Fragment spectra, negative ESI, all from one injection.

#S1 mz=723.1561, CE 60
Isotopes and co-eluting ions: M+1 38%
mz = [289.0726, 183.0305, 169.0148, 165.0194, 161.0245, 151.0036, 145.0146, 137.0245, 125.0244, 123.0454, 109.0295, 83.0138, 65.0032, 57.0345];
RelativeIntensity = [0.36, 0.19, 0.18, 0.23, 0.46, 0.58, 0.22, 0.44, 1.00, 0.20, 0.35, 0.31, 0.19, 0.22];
annotation = ["C15H13O6-", "C8H7O5-", "C7H5O5-", "C8H5O4-", "C9H5O3-", "", "C5H5O5-", "C7H5O3-", "C6H5O3-", "C7H7O2-", "C6H5O2-", "C4H3O2-", "C4HO-", "C3H5O-"]
Annotation: Tentative composition C35H31O17-. Retention 223 s.

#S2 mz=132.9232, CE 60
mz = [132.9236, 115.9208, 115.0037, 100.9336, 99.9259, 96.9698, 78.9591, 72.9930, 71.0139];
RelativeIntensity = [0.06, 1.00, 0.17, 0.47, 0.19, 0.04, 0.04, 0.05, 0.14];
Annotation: Reads as inorganic or metal-containing ion. The spectrum may be mixed. Retention 213 s.

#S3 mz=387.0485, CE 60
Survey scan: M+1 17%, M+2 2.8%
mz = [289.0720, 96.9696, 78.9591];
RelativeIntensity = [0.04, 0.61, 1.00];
annotation = ["C15H13O6- (loss of H3PO4)", "H2O4P-", "O3P-"]
Annotation: Ion C15H16O10P-, likely [M-H]- of C15H17O10P; structure open. Retention 224 s.

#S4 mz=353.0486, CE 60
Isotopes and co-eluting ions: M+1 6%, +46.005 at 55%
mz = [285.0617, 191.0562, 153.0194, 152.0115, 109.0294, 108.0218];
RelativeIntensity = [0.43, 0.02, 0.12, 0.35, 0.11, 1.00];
annotation = ["C12H13O8- (loss of CHNaO2)", "", "C7H5O4-", "C7H4O4-•", "C6H5O2-", "C6H4O2-•"]
Annotation: [M-H+HCOONa]- of C12H14O8; a weak lead is O=C(O)c1cc(OC2OCC(O)C(O)C2O)ccc1O or something close to it. This ion alone may not settle the call. Retention 213 s.

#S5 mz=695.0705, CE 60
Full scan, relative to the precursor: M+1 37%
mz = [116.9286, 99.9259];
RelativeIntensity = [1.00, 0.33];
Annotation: Reads as inorganic or metal-containing ion. Retention 212 s.

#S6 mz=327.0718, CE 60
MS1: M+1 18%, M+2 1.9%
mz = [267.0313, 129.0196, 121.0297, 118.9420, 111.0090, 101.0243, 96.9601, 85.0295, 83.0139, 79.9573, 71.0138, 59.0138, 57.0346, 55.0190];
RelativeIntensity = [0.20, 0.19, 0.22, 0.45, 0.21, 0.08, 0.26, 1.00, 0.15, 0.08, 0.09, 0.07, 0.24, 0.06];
annotation = ["", "C5H5O4-", "C7H5O2-", "", "C5H3O3-", "C4H5O3-", "", "C4H5O2-", "C4H3O2-", "", "C3H3O2-", "C2H3O2-", "C3H5O-", "C3H3O-"]
Annotation: Ion C14H15O9-, likely [M-H]- of C14H16O9; structure open. Retention 266 s.

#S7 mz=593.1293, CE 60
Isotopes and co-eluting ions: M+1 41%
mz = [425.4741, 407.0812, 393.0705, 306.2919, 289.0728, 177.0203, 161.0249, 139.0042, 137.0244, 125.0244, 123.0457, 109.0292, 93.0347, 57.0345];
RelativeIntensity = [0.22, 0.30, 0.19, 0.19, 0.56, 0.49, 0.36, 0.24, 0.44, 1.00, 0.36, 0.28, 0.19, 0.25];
annotation = ["", "", "", "", "C15H13O6-", "C9H5O4-", "C9H5O3-", "", "C7H5O3-", "C6H5O3-", "C7H7O2-", "C6H5O2-", "C6H5O-", "C3H5O-"]
Annotation: Ion C30H25O13-, likely [M-H]- of C30H26O13; structure open. Retention 201 s.
Possible structures for C30H26O13 [M-H]- (probability): Procyanidin, Oc1cc(O)c2c(c1)OC(c1ccc(O)c(O)c1)C(OC1(c3ccc(O)c(O)c3)Oc3cc(O)cc(O)c3C(O)C1O)C2 (32%); none of these (68%)

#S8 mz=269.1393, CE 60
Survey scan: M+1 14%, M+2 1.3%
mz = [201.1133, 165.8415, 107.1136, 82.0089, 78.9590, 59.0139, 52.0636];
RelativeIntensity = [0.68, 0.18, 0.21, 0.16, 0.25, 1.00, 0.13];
annotation = ["C10H17O4- (loss of C4H4O)", "", "", "", "", "C2H3O2-", ""]
Annotation: Tentative composition C14H21O5-. Retention 314 s.

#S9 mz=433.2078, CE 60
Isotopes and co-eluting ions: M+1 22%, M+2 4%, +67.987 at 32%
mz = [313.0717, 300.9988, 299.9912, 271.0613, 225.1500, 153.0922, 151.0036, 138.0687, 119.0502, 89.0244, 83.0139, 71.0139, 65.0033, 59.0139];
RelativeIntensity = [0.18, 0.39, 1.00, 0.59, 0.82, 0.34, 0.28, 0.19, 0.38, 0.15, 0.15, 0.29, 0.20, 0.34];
annotation = ["", "", "", "", "C13H21O3-", "C9H13O2-", "", "C8H10O2-•", "C8H7O-", "C3H5O3-", "C4H3O2-", "C3H3O2-", "C4HO-", "C2H3O2-"]
Annotation: Ion C20H33O10-, likely [M+HCOO]- of C19H32O8; structure open. Retention 315 s.

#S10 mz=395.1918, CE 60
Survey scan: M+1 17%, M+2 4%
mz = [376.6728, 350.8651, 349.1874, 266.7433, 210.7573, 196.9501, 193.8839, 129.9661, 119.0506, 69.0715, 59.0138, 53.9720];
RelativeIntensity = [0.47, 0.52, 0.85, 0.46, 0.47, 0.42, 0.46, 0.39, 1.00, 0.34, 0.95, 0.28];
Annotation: Tentative composition C17H31O10-. Much of the strong signal is not assigned to this ion. Retention 221 s.

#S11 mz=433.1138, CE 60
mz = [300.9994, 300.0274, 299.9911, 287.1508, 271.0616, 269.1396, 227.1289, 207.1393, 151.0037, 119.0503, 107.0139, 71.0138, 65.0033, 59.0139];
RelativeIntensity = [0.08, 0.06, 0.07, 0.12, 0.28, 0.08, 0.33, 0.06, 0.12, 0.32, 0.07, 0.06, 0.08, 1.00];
annotation = ["", "", "", "", "C15H11O5-", "", "", "", "", "C8H7O-", "", "C3H3O2-", "C4HO-", "C2H3O2-"]
Annotation: [M-H]- of C21H22O10; probably naringenin-7-O-glucoside, O=C1CC(c2ccc(O)cc2)Oc2cc(OC3OC(CO)C(O)C(O)C3O)cc(O)c21 or a near isomer. The spectrum may be mixed. Retention 349 s.
Possible structures for C21H22O10 [M-H]- (probability): naringenin-7-O-glucoside, O=C1CC(c2ccc(O)cc2)Oc2cc(OC3OC(CO)C(O)C(O)C3O)cc(O)c21 (26%); Choerospondin, O=C1CC(c2ccc(OC3OC(CO)C(O)C(O)C3O)cc2)Oc2cc(O)cc(O)c21 (11%); O=C1CC(c2ccc(O)cc2)Oc2cc(OC3C(O)OC(CO)C(O)C3O)cc(O)c21 (4%); none of these (59%)

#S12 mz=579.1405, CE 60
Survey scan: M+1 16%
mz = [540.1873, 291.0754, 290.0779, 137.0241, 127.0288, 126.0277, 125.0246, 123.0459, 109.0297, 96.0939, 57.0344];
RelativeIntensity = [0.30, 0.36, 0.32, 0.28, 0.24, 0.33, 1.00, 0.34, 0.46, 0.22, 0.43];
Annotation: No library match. No confident formula. Fragments with one fitting formula: 137.0241 C7H5O3-, 125.0246 C6H5O3-, 109.0297 C6H5O2-, 57.0344 C3H5O-. Retention 214 s.

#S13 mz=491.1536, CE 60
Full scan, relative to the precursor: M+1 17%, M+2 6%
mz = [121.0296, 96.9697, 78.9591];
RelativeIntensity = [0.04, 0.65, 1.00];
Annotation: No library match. Candidate ion formulas, none certain: C17H32O14P- 0.85. Under C17H32O14P-: assigned ions: 121.0296 C7H5O2-, 96.9697 H2O4P-, 78.9591 O3P-. Retention 302 s.

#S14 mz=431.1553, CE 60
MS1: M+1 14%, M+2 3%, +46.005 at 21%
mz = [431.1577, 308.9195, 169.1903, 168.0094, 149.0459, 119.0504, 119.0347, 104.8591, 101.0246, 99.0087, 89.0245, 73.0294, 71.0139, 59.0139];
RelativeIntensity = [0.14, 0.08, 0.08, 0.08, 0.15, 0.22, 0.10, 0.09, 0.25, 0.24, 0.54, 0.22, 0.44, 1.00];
annotation = ["precursor", "", "", "", "C5H9O5-", "C8H7O-", "C4H7O4-", "", "C4H5O3-", "C4H3O3-", "C3H5O3-", "C3H5O2-", "C3H3O2-", "C2H3O2-"]
Annotation: [M-H]- of C19H28O11; probably osmanthuside H, OCC1(O)COC(OCC2OC(OCCc3ccc(O)cc3)C(O)C(O)C2O)C1O or a near isomer. Retention 247 s.
Possible structures for C19H28O11 [M-H]- (probability): osmanthuside H, OCC1(O)COC(OCC2OC(OCCc3ccc(O)cc3)C(O)C(O)C2O)C1O (36%); none of these (64%)

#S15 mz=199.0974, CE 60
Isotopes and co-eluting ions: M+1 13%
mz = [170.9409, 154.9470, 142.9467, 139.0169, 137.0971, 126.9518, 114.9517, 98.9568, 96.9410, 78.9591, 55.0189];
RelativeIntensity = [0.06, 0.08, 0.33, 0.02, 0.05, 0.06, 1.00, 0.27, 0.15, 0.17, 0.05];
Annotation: Tentative composition C10H15O4-. Much of the strong signal is not assigned to this ion. Retention 262 s.

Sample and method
Instrument: Thermo Q Exactive Orbitrap
Preparation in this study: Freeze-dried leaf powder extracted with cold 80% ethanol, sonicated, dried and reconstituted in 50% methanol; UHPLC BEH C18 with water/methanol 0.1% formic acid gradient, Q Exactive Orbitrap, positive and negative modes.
This injection: method: negative mode; run type: pooled QC; chromatography: Reversed phase; ACQUITY UPLC BEH C18 (100 x 2.1mm,1.7um); material: Plant
Dataset: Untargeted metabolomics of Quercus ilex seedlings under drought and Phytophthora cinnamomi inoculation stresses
